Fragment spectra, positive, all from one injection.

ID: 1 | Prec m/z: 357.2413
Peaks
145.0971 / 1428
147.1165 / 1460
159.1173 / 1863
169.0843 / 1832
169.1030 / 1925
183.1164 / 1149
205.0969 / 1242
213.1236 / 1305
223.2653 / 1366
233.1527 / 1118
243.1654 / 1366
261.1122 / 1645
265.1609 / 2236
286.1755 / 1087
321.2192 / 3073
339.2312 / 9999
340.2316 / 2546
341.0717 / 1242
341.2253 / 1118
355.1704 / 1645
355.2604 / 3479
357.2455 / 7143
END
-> Precursor loses H2O to 339.2312, 2 H2O to 321.2192. Small ions: 147.1165 C11H15+, 145.0971 C6H13N2O2+. Elutes at 4.3 min.

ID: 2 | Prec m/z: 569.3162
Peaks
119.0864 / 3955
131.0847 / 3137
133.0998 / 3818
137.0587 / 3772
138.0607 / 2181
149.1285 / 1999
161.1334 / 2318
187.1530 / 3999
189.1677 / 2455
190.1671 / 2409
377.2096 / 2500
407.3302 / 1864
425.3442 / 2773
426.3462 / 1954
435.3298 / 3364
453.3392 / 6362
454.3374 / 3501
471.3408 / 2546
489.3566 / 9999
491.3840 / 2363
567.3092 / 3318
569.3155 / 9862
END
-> Precursor loses H3PO4 to 471.3408. Small ions: 131.0847 C10H11+. Elutes at 4.3 min.

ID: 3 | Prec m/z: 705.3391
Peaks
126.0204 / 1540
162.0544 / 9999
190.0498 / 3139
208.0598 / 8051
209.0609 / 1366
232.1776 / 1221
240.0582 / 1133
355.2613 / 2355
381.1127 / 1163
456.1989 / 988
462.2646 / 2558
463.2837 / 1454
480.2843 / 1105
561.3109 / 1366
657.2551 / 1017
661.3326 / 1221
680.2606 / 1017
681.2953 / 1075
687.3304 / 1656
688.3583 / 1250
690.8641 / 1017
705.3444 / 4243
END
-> Precursor loses H2O to 687.3304. Elutes at 4.4 min.

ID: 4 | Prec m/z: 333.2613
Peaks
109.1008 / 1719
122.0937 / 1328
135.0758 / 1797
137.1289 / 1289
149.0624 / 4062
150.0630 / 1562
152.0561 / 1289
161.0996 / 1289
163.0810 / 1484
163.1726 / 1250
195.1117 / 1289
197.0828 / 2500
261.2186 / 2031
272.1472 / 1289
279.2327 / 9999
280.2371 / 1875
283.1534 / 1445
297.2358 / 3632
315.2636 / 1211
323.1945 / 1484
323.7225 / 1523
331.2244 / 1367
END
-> Ion formula probably C18H37O5+. This scan alone may not settle the call. Much of the strong signal is not assigned to this ion. Elutes at 4.5 min.

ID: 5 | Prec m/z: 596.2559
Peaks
119.0847 / 1561 "C9H11+"
126.0221 / 4336 "C2H8NO3S+"
147.1196 / 1119 "C8H19S+"
169.1011 / 1119 "C13H13+"
172.1239 / 1095 "C13H16+•"
209.1328 / 1025 "C16H17+"
227.1428 / 1305 "C16H19O+"
227.1742 / 956
278.1256 / 979
319.2448 / 1166 "C21H35S+"
337.2521 / 2727 "C24H33O+"
460.2469 / 1794 "C23H40O7S+•"
462.2634 / 9999
463.2734 / 2145 "C23H43O7S+"
478.2630 / 1025
480.1942 / 1189 "C17H38NO10S2+"
480.2774 / 6244
481.2871 / 2168
482.2876 / 1305
498.2870 / 5034 "C26H44NO6S+"
499.2971 / 1655 "C26H45NO6S+•"
593.3212 / 1002
END
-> Tentatively 3-Sulfocholyltaurine, CC(CCC(=O)NCCS(=O)(=O)O)C1CCC2C3C(O)CC4CC(OS(=O)(=O)O)CCC4(C)C3CC(O)C12C or a related isomer (C26H45NO10S2, [M+H]+). Likely class: Steroids and steroid derivatives. Elutes at 4.5 min.
Chance of each structure for C26H45NO10S2 [M+H]+: 0.16 3-Sulfocholyltaurine, CC(CCC(=O)NCCS(=O)(=O)O)C1CCC2C3C(O)CC4CC(OS(=O)(=O)O)CCC4(C)C3CC(O)C12C; 0.07 CC(CCC(=O)NCCS(=O)(=O)O)C1CCC2C3C(OS(=O)(=O)O)CC4CC(O)CCC4(C)C3CC(O)C12C; 0.03 CC(CCC(=O)NCCS(=O)(=O)O)C1CCC2C3C(OS(=O)(=O)O)C(O)C4CC(O)CCC4(C)C3CCC12C; 0.74 not listed

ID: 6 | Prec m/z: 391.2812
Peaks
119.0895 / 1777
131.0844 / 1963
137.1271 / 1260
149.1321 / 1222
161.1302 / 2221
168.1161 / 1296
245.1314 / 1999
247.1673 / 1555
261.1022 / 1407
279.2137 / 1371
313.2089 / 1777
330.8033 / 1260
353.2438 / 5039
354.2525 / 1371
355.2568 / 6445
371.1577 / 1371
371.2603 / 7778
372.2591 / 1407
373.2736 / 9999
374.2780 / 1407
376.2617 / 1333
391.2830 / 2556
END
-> Ion formula probably C22H40NaO4+. Elutes at 4.5 min.

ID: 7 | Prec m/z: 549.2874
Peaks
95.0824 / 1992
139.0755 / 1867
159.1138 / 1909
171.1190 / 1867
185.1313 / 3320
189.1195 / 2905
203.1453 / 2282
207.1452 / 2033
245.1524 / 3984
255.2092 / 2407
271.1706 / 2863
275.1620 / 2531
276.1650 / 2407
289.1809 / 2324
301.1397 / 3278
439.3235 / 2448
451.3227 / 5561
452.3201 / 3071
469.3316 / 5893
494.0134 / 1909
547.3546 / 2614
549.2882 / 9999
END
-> Precursor loses SO3 to 469.3316. Small ions: 139.0755 C8H11O2+. Elutes at 4.6 min.

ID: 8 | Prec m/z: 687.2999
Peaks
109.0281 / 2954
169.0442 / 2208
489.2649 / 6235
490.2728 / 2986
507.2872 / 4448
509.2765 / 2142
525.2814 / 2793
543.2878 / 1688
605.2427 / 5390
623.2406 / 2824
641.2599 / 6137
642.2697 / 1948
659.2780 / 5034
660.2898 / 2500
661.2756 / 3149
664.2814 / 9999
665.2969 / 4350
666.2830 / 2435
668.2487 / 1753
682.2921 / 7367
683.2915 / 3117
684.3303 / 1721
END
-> Precursor loses HCN to 660.2898, C2H6O to 641.2599. Small ions: 109.0281 C6H5O2+. Elutes at 4.6 min.

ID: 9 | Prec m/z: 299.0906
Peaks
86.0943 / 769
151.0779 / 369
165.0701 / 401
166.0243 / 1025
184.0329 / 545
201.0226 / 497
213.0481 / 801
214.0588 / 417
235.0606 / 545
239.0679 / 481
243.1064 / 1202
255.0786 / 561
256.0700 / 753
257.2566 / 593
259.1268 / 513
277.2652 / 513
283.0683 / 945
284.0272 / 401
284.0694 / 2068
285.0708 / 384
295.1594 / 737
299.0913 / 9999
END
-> Ion formula probably C17H15O5+. Elutes at 4.7 min.

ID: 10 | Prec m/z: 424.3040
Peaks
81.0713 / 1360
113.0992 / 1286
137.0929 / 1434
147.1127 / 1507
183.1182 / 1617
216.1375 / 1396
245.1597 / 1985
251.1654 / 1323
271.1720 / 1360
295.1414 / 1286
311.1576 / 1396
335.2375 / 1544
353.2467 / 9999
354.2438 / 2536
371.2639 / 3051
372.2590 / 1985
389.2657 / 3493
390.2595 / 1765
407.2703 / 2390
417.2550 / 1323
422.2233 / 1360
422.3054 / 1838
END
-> Ion formula probably C24H42NO5+. Elutes at 4.8 min.

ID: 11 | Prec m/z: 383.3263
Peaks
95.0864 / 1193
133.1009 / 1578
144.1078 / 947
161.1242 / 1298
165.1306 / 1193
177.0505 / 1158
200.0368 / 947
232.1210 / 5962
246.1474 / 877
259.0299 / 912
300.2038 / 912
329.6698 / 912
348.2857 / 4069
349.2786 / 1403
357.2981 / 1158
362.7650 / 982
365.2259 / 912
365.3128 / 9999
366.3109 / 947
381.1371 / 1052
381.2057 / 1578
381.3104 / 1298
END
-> The ion is C22H43N2O3+. This scan alone may not settle the call. Elutes at 4.9 min.

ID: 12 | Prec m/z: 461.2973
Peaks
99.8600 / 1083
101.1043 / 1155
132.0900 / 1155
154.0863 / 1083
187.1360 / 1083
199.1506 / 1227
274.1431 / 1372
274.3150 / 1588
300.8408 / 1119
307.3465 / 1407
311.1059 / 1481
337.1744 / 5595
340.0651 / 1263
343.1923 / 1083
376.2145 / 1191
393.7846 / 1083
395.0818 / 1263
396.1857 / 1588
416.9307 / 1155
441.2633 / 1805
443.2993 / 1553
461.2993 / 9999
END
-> Small ions: 154.0863 C8H12NO2+. Elutes at 5.0 min.

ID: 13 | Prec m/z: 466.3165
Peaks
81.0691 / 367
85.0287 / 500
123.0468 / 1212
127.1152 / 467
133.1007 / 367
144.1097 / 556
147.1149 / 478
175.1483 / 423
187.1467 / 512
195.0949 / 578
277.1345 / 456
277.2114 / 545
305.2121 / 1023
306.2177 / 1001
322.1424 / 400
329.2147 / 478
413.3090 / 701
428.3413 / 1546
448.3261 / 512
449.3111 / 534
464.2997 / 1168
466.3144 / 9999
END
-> Ion formula probably C26H44NO6+. This scan alone may not settle the call. Elutes at 5.0 min.

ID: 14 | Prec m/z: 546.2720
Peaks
85.0299 / 397
123.0422 / 1144
137.0579 / 406
147.0412 / 276
159.1050 / 462
267.1683 / 333
305.2089 / 981 "C19H29O3+"
365.2316 / 333
407.2432 / 1022
453.1594 / 373
466.3148 / 9999 "C26H44NO6+"
467.0053 / 300
467.3195 / 2417
468.3231 / 365
472.1342 / 276
489.3181 / 438
526.9897 / 292
543.3170 / 365
543.3771 / 430
544.3152 / 357
544.3867 / 284
546.2717 / 300 "C26H44NO9S+ precursor"
END
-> C26H44NO9S+; most likely C26H43NO9S as [M+H]+. No structure assigned. This scan alone may not settle the call. Elutes at 5.0 min.
Chance of each structure for C26H43NO9S [M+H]+: 0.18 C[N+](C)(C)CC(CC(=O)[O-])OC(=O)CCCCCCCCCCCCc1cc(O)cc(OS(=O)(=O)O)c1 (in silico); 0.82 not listed

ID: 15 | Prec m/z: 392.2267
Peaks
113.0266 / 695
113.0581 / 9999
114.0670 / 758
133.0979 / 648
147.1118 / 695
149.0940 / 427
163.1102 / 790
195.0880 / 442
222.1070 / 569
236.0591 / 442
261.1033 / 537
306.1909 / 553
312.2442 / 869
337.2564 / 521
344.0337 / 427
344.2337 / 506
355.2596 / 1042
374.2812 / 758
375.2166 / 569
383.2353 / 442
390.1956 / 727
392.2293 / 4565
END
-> Ion formula probably C18H34NO8+. This scan alone may not settle the call. Much of the strong signal is not assigned to this ion. Elutes at 5.2 min.

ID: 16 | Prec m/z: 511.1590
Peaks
137.0599 / 787 "C8H9O2+"
169.1207 / 856
177.0641 / 1134
190.0584 / 810
219.1467 / 879
223.1094 / 833
270.0545 / 1042
282.0831 / 1111
315.0507 / 1296 "C16H11O7+"
317.0555 / 1157
331.0801 / 9999 "C17H15O7+"
332.0882 / 1643 "C17H16O7+•"
417.1654 / 1203
451.3005 / 972
454.6753 / 879
470.4548 / 787
471.3585 / 787
482.4055 / 879
500.2679 / 810
508.3194 / 833
509.3152 / 903
511.1583 / 9237 "C27H27O10+ precursor"
END
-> Ion formula probably C27H27O10+. Elutes at 5.2 min.
Chance of each structure for C27H26O10 [M+H]+: 0.14 COc1cc(CC(CO)Oc2c(OC)cc(-c3cc(=O)c4c(O)cc(O)cc4o3)cc2OC)ccc1O; 0.09 COc1cc(-c2cc(=O)c3c(O)cc(O)cc3o2)cc(OC)c1OC(C(C)O)C(O)c1ccc(O)cc1; 0.77 not listed

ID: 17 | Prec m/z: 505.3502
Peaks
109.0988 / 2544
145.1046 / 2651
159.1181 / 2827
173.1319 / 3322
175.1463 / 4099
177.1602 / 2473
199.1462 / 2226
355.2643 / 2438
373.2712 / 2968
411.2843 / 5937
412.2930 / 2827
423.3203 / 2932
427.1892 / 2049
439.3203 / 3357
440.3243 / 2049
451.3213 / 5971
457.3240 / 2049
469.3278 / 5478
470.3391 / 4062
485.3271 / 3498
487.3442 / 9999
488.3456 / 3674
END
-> Ion formula probably C30H49O6+. Elutes at 5.3 min.

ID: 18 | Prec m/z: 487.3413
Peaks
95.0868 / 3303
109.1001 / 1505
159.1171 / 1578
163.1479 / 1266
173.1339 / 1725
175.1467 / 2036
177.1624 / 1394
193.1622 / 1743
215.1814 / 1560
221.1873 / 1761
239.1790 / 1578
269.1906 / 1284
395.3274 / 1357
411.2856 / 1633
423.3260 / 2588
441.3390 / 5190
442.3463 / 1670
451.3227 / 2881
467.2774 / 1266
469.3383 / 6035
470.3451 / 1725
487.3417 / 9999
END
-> The ion is C30H47O5+. Elutes at 5.4 min.

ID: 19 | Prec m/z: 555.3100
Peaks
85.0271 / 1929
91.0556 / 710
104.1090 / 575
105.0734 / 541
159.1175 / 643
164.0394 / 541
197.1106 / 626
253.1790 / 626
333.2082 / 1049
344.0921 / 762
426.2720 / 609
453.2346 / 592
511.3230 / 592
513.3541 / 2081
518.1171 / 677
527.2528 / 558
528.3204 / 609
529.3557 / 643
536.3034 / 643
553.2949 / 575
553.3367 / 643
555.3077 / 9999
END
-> No annotation. Elutes at 5.4 min.

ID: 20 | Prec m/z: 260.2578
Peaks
83.0838 / 843
84.0810 / 1111 "C5H10N+"
93.0700 / 958 "C7H9+"
109.1011 / 843 "C8H13+"
137.1295 / 843
142.0824 / 1111
172.1613 / 1571
180.0177 / 1226
181.0588 / 804
181.1533 / 804
200.1882 / 1379
211.0944 / 690
212.2393 / 804
221.1907 / 536
224.2424 / 1034
240.1706 / 536
242.2465 / 9999 "C15H32NO+"
243.2526 / 2490
244.2543 / 958
248.0441 / 575
260.2571 / 8583 "C15H34NO2+ precursor"
END
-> C15H34NO2+; most likely C15H33NO2 as [M+H]+. No structure assigned. Elutes at 5.4 min.

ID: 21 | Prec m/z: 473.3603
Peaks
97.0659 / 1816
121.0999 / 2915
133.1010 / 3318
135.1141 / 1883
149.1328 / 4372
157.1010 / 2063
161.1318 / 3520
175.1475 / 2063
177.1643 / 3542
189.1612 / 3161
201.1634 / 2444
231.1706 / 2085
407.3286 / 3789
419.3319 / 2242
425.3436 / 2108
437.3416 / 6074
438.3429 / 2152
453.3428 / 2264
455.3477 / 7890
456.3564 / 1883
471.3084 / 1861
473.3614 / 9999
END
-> The ion is C30H49O4+. Elutes at 5.4 min.

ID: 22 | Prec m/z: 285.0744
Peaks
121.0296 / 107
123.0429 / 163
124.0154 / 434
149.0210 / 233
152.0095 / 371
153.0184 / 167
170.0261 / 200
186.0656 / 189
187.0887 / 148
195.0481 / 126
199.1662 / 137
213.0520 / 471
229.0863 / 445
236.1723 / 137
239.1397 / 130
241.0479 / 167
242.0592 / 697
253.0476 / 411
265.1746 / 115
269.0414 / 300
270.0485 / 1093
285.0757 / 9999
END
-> Tentatively biochanin A, COc1ccc(-c2coc3cc(O)cc(O)c3c2=O)cc1 (C16H12O5, [M+H]+). Elutes at 5.4 min.

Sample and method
Source: Mus musculus
Mass spectrometer: Bruker impact HD (Q-TOF)
Preparation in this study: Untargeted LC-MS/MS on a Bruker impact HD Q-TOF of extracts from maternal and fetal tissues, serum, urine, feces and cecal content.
Material: feces
Time: embryonic day 17.5
Study: Maternal and fetal metabolites during MIA (mouse) Streptomycin/control E17.5
